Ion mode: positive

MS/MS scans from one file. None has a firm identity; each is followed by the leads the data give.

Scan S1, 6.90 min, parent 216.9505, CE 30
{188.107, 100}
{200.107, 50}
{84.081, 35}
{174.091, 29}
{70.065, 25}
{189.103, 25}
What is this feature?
Formula: undetermined. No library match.

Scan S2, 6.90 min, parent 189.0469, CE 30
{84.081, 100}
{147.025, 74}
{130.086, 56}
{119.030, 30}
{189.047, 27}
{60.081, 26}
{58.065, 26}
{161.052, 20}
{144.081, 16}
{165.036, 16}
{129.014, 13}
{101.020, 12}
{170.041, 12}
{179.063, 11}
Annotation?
Neutral losses: CO to 161.052. Formula: undetermined. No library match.

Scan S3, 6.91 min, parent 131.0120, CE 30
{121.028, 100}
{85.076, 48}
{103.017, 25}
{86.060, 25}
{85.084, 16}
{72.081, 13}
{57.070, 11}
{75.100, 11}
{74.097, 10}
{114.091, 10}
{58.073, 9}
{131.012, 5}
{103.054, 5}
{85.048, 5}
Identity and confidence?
Neutral losses: CO to 103.017. Formula: undetermined. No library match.

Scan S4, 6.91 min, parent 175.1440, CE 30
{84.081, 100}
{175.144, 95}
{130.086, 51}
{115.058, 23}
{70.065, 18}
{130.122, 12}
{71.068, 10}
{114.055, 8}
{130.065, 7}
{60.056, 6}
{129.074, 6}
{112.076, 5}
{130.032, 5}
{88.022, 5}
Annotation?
Likely N6,N6-Dimethyllysine, CN(C)CCCCC(N)C(=O)O (C8H18N2O2, [M+H]+). Likely class: Carboxylic acids and derivatives. Confidence 0.75.
Fragment ions: 175.144: C8H19N2O2+ precursor; 130.122: C7H16NO+; 130.086: C6H12NO2+; 112.076: C6H10NO+; 84.081: C5H10N+; 70.065: C4H8N+
Structure candidates for C8H18N2O2 [M+H]+, most likely first: N6,N6-Dimethyllysine, CN(C)CCCCC(N)C(=O)O 0.75; not listed 0.25

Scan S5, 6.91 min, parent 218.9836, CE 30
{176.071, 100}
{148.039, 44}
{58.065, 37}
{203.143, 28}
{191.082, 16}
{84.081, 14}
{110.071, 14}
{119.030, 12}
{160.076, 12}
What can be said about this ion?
Formula: undetermined. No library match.

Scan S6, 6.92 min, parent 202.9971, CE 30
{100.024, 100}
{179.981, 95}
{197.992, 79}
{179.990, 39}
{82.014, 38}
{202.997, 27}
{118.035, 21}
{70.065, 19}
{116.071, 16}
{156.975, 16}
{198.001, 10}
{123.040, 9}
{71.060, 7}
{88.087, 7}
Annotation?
Probably not a sample metabolite as such: magnesium adduct ion, MgC4H7N2O4S+. Confidence 0.50.

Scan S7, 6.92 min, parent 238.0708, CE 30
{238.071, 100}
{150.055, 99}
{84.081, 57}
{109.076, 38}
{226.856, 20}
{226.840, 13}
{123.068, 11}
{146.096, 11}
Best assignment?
By mass alone: 84.081 C5H10N+. Often a marker: 84.081 (lysine or pipecolate immonium); isomers are possible. Formula: undetermined. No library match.

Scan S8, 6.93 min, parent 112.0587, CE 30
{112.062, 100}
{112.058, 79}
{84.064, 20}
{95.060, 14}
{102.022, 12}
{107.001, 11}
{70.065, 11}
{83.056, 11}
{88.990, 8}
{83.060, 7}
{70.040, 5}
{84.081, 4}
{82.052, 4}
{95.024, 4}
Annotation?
Tentative composition C5H7N2O+. What was isolated is the M+1 isotope of that ion.

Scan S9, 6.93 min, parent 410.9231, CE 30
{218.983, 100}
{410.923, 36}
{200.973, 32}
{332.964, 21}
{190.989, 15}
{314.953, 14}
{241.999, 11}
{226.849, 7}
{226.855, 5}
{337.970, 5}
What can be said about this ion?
Reads as inorganic or metal-containing ion. Confidence 0.80.

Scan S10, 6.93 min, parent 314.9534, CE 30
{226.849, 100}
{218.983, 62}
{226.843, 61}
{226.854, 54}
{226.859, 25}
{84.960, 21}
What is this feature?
Reads as inorganic or metal-containing ion. Confidence 0.65.

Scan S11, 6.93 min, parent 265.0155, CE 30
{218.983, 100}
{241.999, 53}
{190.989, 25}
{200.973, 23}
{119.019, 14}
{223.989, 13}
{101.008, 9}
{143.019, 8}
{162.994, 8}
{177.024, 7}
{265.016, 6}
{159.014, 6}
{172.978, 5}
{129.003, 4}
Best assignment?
Reads as metal adduct ion. Confidence 0.66.

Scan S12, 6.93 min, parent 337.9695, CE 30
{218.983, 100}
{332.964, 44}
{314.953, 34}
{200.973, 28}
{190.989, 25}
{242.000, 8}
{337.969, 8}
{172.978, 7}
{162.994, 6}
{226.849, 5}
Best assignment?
Reads as inorganic or metal-containing ion. Confidence 0.80.

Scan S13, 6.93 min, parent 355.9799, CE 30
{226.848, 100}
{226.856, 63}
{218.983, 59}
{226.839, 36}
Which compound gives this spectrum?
Reads as inorganic or metal-containing ion. Confidence 0.65.

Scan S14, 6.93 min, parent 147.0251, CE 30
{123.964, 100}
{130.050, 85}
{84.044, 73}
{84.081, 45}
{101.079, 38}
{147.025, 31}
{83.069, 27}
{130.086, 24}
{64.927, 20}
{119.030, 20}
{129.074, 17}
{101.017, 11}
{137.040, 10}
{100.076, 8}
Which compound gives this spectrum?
Neutral losses: CO to 119.030. Formula: undetermined. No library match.

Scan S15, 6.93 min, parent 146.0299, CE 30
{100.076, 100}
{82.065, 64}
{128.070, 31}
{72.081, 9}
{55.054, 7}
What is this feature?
Formula: undetermined. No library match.

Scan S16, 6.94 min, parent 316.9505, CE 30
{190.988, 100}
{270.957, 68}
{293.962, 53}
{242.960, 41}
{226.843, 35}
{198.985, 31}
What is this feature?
Reads as inorganic or metal-containing ion. Confidence 0.65.

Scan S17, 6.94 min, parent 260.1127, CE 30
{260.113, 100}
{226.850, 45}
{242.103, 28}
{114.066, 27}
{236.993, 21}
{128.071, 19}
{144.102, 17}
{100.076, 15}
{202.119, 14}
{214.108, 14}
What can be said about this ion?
Tentative composition C11H18NO6+.

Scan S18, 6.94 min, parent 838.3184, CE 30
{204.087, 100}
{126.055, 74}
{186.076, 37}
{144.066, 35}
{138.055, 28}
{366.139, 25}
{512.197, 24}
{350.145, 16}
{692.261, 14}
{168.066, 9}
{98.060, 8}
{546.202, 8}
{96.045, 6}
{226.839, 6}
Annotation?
[M+H]+ of C32H55NO24; a weak lead is CC(=O)NC1C(OC2C(O)C(CO)OC(OC3C(O)C(CO)OC(O)C3OC3OC(C)C(O)C(O)C3O)C2OC2OC(C)C(O)C(O)C2O)OC(CO)C(O)C1O or something close to it. Likely class: Organooxygen compounds. Confidence 0.52.
Fragment ions: 692.261: C26H46NO20+; 546.202: C20H36NO16+; 512.197: C20H34NO14+; 366.139: C14H24NO10+; 350.145: C14H24NO9+; 204.087: C8H14NO5+; 186.076: C8H12NO4+; 168.066: C8H10NO3+; 144.066: C6H10NO3+; 138.055: C7H8NO2+; 126.055: C6H8NO2+; 98.060: C5H8NO+; 96.045: C5H6NO+
Structure candidates for C32H55NO24 [M+H]+, most likely first: CC(=O)NC1C(OC2C(O)C(CO)OC(OC3C(O)C(CO)OC(O)C3OC3OC(C)C(O)C(O)C3O)C2OC2OC(C)C(O)C(O)C2O)OC(CO)C(O)C1O 0.05; CC(=O)NC1C(OC2C(O)C(CO)OC(OC3C(CO)OC(O)C(O)C3OC3OC(C)C(O)C(O)C3O)C2OC2OC(C)C(O)C(O)C2O)OC(CO)C(O)C1O 0.04; Glycan iso-A-Pentasaccharide, CC(=O)NC1C(OC2C(O)C(CO)OC(OC3C(O)C(O)OC(CO)C3OC3OC(C)C(O)C(O)C3O)C2OC2OC(C)C(O)C(O)C2O)OC(CO)C(O)C1O 0.04; not listed 0.87

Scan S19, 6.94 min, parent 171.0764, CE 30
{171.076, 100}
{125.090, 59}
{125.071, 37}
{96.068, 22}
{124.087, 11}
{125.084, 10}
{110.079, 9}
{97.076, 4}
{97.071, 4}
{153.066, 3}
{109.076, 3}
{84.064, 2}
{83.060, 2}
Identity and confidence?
The ion is C7H11N2O3+. Another ion of the same compound would help confirm this.

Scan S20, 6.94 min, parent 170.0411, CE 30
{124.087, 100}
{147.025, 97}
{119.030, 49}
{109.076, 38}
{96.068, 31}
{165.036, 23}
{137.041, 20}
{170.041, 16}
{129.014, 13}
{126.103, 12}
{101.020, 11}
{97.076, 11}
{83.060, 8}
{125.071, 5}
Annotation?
Formula: undetermined. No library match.

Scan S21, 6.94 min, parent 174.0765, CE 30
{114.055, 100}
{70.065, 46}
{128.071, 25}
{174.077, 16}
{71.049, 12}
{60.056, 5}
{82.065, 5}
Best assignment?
Ion C7H12NO4+, likely [M+H]+ of C7H11NO4; structure open. Confidence 0.85.
Fragment ions: 174.077: C7H12NO4+ precursor; 128.071: C6H10NO2+; 114.055: C5H8NO2+; 82.065: C5H8N+; 71.049: C4H7O+; 70.065: C4H8N+

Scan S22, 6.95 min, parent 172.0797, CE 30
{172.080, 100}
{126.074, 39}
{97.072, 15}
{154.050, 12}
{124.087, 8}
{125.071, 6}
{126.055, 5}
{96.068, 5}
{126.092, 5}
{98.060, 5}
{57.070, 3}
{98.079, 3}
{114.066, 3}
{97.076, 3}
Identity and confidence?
The ion is C7H11N2O3+. What was isolated is the M+1 isotope of that ion.

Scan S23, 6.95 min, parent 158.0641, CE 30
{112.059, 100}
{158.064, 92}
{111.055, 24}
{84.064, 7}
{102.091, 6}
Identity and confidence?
The ion is C6H9N2O3+. What was isolated is the M+1 isotope of that ion.

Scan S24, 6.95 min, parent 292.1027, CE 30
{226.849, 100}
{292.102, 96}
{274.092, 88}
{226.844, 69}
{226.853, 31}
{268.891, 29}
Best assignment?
The ion is C11H18NO8+. Another ion of the same compound would help confirm this. Some main peaks are unassigned, so the spectrum may be mixed.

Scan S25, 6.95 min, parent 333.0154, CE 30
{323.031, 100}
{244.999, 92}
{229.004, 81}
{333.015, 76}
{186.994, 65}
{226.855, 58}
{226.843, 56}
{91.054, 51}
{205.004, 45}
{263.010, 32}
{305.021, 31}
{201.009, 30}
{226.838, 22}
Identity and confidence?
Neutral losses: CO to 305.021. By mass alone: 91.054 C7H7+. Often a marker: 91.054 (benzyl or tropylium); isomers are possible. Formula: undetermined. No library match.

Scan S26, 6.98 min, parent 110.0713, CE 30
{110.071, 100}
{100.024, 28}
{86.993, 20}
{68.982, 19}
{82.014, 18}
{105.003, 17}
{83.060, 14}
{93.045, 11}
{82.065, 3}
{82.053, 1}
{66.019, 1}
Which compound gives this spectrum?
The ion is C5H8N3+. May be an in-source fragment.

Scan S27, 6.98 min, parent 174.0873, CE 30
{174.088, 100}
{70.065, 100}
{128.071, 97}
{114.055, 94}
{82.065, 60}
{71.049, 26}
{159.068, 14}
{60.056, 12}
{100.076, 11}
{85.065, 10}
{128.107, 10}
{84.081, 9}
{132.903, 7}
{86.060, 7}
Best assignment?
Ion C6H12N3O3+, likely [M+H]+ of C6H11N3O3; structure open. Confidence 0.72.
Fragment ions: 174.088: C6H12N3O3+ precursor; 114.055: C5H8NO2+; 100.076: C5H10NO+; 86.060: C4H8NO+; 85.065: C5H9O+; 84.081: C5H10N+; 82.065: C5H8N+; 71.049: C4H7O+; 70.065: C4H8N+
Structure candidates for C6H11N3O3 [M+H]+, most likely first: 2-oxoarginine, N=C(N)NCCCC(=O)C(=O)O 0.41; 5-(hydrazinylmethylideneamino)-2-oxopentanoic acid, NN=CNCCCC(=O)C(=O)O 0.04; not listed 0.55

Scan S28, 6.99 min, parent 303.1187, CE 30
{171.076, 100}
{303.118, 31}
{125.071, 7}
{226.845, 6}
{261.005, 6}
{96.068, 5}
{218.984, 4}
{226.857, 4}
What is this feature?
Neutral losses: C5H8O4 to 171.076. By mass alone: 171.076 C7H11N2O3+, 125.071 C6H9N2O+. Ranked ion formulas (unconfirmed): C12H19N2O7+, score 0.25. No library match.

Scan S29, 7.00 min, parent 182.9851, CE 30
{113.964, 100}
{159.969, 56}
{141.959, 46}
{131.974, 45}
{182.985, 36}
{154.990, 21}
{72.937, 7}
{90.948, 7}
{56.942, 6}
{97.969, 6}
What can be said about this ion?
Reads as inorganic or metal-containing ion. Confidence 0.80.
